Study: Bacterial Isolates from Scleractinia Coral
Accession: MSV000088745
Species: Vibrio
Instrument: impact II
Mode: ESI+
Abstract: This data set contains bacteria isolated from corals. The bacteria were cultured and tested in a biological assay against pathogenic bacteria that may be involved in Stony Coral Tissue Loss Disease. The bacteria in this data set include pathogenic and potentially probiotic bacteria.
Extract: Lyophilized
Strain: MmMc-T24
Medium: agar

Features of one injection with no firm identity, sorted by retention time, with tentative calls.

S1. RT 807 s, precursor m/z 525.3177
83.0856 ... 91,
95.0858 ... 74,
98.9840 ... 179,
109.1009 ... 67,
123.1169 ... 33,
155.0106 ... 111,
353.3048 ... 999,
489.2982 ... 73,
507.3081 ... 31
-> Tentatively the lipid LPG 19:1 (C25H49O9P, [M+H]+). (p = 0.62).
Fragment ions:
  489.2982 C25H46O7P+ loss of 2 H2O
  353.3048 C22H41O3+
  155.0106 C3H8O5P+
  109.1009 C8H13+
  98.9840 H4O4P+
  95.0858 C7H11+
  83.0856 C6H11+

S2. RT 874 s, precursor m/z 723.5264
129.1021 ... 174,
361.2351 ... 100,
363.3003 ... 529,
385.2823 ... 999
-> Tentative formulas, best first: C39H71N4O8+ 0.11.

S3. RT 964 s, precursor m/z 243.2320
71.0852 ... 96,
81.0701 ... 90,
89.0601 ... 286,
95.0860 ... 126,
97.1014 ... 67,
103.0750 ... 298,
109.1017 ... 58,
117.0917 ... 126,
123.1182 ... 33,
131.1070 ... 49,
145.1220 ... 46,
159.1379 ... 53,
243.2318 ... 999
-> [M+H]+ of C15H30O2; probably Pentadecanoic acid, CCCCCCCCCCCCCCC(=O)O or a near isomer. Likely class: Fatty Acyls. (p = 0.74).
Fragment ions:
  243.2318 C15H31O2+ (precursor)
  159.1379 C9H19O2+ loss of C6H12
  145.1220 C8H17O2+ loss of C7H14
  131.1070 C7H15O2+
  117.0917 C6H13O2+
  109.1017 C8H13+
  103.0750 C5H11O2+
  97.1014 C7H13+
  95.0860 C7H11+
  81.0701 C6H9+
  71.0852 C5H11+
Chance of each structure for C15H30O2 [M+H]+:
  Pentadecanoic acid, CCCCCCCCCCCCCCC(=O)O, p=39%
  Methyl tetradecanoate, CCCCCCCCCCCCCC(=O)OC, p=7%
  not listed, p=54%

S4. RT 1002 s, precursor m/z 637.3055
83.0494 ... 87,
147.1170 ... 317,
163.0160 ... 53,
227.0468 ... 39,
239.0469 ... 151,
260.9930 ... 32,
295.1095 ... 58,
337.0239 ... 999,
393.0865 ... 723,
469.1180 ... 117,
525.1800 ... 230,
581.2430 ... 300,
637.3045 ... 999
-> Tentatively CC(C)(C)c1ccc(OP2(=O)OCC3(CO2)COP(=O)(Oc2ccc(C(C)(C)C)cc2C(C)(C)C)OC3)c(C(C)(C)C)c1 (C33H50O8P2, [M+H]+). (p = 0.63).
Fragment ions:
  637.3045 C33H51O8P2+ (precursor)
  581.2430 C29H43O8P2+ loss of C4H8
  525.1800 C25H35O8P2+
  469.1180 C21H27O8P2+
  393.0865 C15H23O8P2+
  337.0239 C11H15O8P2+
  295.1095 C15H20O4P+
  239.0469 C11H12O4P+
  163.0160 C5H8O4P+
  147.1170 C11H15+
  83.0494 C5H7O+
Chance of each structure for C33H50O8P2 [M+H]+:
  CC(C)(C)c1ccc(OP2(=O)OCC3(CO2)COP(=O)(Oc2ccc(C(C)(C)C)cc2C(C)(C)C)OC3)c(C(C)(C)C)c1, p=63%
  not listed, p=37%

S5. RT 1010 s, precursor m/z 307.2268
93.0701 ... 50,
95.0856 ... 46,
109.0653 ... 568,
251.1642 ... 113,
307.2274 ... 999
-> Best ion formula, uncertain: C19H31O3+. (p = 0.58).
Fragment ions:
  307.2274 C19H31O3+ (precursor)
  251.1642 C15H23O3+ loss of C4H8
  109.0653 C7H9O+
  95.0856 C7H11+
  93.0701 C7H9+

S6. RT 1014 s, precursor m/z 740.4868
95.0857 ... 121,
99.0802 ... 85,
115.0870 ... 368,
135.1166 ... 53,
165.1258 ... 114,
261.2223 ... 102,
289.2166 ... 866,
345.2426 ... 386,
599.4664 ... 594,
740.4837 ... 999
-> Best ion formula, uncertain: C40H71NO9P+. This ion alone may not settle the call. (p = 0.50).
Fragment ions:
  740.4837 C40H71NO9P+ (precursor)
  599.4664 C38H63O5+
  345.2426 C22H33O3+
  289.2166 C19H29O2+
  261.2223 C18H29O+
  135.1166 C10H15+
  99.0802 C6H11O+
  95.0857 C7H11+

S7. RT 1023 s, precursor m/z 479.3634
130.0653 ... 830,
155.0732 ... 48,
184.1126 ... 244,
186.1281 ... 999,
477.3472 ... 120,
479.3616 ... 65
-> Tentative formulas, best first: C31H47N2O2+ 0.88. If right, neutral C31H46N2O2, [M+H]+. Under C31H47N2O2+: fragment formulas: 186.1281 C13H16N+, 184.1126 C13H14N+, 130.0653 C9H8N+.

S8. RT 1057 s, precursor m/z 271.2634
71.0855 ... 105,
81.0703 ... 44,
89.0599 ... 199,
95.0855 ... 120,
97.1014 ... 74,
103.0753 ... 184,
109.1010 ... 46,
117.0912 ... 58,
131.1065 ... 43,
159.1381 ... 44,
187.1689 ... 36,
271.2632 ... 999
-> C17H35O2+; most likely C17H34O2 as [M+H]+. No structure assigned. Likely class: Fatty Acyls. (p = 0.97).
Fragment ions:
  271.2632 C17H35O2+ (precursor)
  187.1689 C11H23O2+ loss of C6H12
  159.1381 C9H19O2+
  131.1065 C7H15O2+
  117.0912 C6H13O2+
  109.1010 C8H13+
  103.0753 C5H11O2+
  97.1014 C7H13+
  95.0855 C7H11+
  81.0703 C6H9+
  71.0855 C5H11+
Chance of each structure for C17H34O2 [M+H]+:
  FA 17:0, CCCCCCCCCCCCCCCCC(=O)O, p=21%
  Ethyl pentadecanoate, CCCCCCCCCCCCCCC(=O)OCC, p=8%
  not listed, p=71%
